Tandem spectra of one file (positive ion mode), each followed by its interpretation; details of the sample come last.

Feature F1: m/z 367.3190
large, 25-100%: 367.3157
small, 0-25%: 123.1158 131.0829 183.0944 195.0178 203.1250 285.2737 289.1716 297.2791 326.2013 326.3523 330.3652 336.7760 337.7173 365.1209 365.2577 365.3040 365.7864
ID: Ion formula probably C21H44NaO3+. A better scan would help confirm this. RT 11.0 min.

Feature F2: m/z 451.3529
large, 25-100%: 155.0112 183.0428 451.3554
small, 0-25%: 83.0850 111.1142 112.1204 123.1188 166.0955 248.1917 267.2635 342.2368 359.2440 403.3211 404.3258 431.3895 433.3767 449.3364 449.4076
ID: Ion formula C29H48NaO2+; adduct and structure open. This ion alone may not settle the call. RT 11.0 min.

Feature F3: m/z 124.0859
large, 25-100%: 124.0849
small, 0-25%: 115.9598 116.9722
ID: Likely inorganic or metal-containing ion. A better scan would help confirm this. Confidence 0.69. RT 11.0 min.

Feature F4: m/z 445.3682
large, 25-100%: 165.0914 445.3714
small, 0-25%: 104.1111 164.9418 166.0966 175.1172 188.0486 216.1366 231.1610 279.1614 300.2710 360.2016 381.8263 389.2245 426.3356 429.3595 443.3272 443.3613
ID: C29H49O3+; most likely C29H48O3 as [M+H]+. No structure assigned. A better scan would help confirm this. Confidence 0.76. RT 11.0 min.
Peak assignments: 165.0914: C10H13O2+; 445.3714: C29H49O3+ (precursor)

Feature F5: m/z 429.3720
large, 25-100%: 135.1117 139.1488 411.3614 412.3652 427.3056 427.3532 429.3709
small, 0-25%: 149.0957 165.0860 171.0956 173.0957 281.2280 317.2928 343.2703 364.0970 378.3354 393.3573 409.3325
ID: Ion formula probably C29H49O2+. RT 11.1 min.

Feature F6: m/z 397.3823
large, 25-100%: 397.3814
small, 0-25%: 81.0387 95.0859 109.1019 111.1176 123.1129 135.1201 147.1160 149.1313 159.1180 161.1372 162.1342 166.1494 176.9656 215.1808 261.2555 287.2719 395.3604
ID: Ion formula C29H49+; adduct and structure open. RT 11.1 min.

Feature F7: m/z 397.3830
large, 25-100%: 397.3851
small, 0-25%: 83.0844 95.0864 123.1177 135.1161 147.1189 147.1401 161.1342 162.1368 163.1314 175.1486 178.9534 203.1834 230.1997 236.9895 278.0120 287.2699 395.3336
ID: Fragments with one fitting formula: 135.1161 C10H15+. RT 11.1 min.

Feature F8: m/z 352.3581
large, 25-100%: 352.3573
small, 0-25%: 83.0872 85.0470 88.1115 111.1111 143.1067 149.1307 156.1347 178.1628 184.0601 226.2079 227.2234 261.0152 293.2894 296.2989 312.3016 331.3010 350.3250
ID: Fragments with one fitting formula: 143.1067 C8H15O2+, 88.1115 C5H14N+. RT 11.1 min.

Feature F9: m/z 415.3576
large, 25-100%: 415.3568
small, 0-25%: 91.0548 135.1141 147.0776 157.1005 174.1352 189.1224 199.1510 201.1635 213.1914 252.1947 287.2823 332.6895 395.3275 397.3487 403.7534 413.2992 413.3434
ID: Ion formula probably C28H47O2+. A better scan would help confirm this. RT 11.1 min.

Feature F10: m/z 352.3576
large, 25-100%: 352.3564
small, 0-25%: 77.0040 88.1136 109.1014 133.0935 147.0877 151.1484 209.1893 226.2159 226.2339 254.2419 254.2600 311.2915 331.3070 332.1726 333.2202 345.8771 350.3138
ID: Fragments with one fitting formula: 151.1484 C11H19+, 109.1014 C8H13+. RT 11.2 min.

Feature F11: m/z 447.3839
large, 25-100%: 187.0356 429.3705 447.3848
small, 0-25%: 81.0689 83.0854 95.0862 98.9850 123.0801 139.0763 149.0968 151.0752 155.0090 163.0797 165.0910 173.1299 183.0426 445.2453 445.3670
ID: C29H51O3+; most likely C29H50O3 as [M+H]+. No structure assigned. RT 11.2 min.

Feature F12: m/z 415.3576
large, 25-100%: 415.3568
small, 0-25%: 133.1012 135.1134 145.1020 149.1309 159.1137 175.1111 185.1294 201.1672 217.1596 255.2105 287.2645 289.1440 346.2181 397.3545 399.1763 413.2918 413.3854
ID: Ion formula probably C28H47O2+. A better scan would help confirm this. RT 11.2 min.

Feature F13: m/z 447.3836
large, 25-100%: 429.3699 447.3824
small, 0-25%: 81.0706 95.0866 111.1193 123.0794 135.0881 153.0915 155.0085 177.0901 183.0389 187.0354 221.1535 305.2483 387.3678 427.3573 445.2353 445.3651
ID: Ion formula probably C29H51O3+. RT 11.2 min.

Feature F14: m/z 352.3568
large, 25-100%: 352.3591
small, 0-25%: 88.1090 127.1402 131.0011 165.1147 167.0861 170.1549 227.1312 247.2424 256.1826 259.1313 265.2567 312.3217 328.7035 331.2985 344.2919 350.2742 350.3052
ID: Unknown. RT 11.2 min.

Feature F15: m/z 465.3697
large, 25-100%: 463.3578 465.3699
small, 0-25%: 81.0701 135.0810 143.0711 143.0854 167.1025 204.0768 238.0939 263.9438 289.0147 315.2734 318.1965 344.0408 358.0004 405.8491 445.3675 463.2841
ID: Fragments with one fitting formula: 143.0854 C11H11+, 81.0701 C6H9+. RT 11.2 min.

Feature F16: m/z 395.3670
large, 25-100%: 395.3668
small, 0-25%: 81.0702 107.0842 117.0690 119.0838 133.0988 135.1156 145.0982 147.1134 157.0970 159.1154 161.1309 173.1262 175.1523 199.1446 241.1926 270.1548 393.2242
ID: Ion formula probably C29H47+. RT 11.3 min.

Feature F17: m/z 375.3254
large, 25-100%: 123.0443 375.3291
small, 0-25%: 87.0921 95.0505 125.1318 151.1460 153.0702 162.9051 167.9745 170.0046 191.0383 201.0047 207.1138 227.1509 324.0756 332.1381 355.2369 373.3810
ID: Fragments with one fitting formula: 153.0702 C12H9+, 125.1318 C9H17+, 123.0443 C7H7O2+, 87.0921 C4H11N2+. RT 11.3 min.

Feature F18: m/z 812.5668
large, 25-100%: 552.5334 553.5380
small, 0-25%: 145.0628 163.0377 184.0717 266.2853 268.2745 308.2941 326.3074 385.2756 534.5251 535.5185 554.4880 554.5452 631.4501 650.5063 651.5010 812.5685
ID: C41H83NO12P+; most likely C41H82NO12P as [M+H]+. No structure assigned. Confidence 0.80. RT 11.3 min.
Peak assignments: 163.0377: C9H7O3+; 308.2941: C20H38NO+; 552.5334: C35H70NO3+; 812.5685: C41H83NO12P+ (precursor)

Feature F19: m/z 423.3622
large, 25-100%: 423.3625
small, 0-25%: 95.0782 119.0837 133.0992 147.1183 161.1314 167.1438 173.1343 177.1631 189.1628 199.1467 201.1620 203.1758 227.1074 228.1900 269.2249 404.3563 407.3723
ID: Ion formula probably C30H47O+. A better scan would help confirm this. RT 11.3 min.

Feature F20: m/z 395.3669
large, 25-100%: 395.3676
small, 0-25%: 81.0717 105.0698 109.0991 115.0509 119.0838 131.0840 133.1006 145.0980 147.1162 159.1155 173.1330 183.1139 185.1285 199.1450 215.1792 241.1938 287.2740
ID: Ion formula probably C29H47+. RT 11.3 min.

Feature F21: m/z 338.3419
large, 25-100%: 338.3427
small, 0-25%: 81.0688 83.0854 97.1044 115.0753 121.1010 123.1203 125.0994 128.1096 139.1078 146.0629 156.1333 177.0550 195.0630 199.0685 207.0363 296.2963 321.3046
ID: Ion formula probably C22H44NO+. A better scan would help confirm this. RT 11.3 min.

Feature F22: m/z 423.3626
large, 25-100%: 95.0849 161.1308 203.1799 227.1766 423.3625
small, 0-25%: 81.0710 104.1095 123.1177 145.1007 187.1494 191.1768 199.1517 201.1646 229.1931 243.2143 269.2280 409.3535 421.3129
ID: Ion formula probably C30H47O+. A better scan would help confirm this. RT 11.3 min.

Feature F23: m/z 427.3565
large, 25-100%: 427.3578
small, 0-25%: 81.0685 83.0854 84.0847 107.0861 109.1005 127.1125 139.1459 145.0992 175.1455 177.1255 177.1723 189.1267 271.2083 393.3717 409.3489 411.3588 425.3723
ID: Ion formula C29H47O2+; adduct and structure open. RT 11.3 min.

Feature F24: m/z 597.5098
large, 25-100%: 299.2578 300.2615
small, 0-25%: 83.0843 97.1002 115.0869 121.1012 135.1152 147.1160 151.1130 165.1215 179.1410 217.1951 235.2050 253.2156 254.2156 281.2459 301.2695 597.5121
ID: Ion formula probably C36H69O6+. Confidence 0.81. RT 11.3 min.
Peak assignments: 83.0843: C6H11+; 97.1002: C7H13+; 121.1012: C9H13+; 147.1160: C11H15+; 217.1951: C16H25+; 235.2050: C16H27O+; 253.2156: C16H29O2+; 281.2459: C18H33O2+; 299.2578: C18H35O3+; 597.5121: C36H69O6+ (precursor)

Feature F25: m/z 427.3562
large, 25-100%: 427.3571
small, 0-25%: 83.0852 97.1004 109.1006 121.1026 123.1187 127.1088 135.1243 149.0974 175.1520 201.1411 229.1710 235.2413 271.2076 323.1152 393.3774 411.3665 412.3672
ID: Ion formula C29H47O2+; adduct and structure open. RT 11.4 min.

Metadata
Organism or sample type: Mus musculus
MS platform: Bruker impact HD (Q-TOF)
Sample: time: embryonic day 17.5; material: feces
Data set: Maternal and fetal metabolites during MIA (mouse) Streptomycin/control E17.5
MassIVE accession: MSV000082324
